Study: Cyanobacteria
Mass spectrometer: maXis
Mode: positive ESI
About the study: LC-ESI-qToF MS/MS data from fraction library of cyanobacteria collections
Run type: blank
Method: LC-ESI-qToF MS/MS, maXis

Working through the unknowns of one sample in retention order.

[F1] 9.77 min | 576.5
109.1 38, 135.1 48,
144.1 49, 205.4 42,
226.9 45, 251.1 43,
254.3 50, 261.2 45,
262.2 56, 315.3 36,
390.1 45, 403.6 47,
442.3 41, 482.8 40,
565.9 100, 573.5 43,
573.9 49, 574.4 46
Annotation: Tentative composition C34H67KNO3+. This ion alone may not settle the call.

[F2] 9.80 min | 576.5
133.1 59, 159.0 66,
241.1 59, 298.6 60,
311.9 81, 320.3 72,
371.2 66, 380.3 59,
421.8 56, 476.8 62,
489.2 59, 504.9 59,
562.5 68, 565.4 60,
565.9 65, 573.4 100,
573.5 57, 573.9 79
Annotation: Tentative composition C34H67KNO3+. This ion alone may not settle the call.

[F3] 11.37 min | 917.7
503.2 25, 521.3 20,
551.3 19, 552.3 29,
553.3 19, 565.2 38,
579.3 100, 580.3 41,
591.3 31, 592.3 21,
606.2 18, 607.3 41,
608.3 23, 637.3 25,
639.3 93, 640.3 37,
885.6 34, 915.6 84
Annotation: Tentative composition C58H100NaO6+. What was isolated is the M+2 isotope of that ion.

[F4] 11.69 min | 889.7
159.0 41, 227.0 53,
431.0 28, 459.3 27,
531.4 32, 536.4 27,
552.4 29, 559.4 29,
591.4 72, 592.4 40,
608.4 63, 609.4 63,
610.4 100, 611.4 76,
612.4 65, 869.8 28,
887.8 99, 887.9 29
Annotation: Tentative composition C56H98NaO6+. This ion alone may not settle the call.
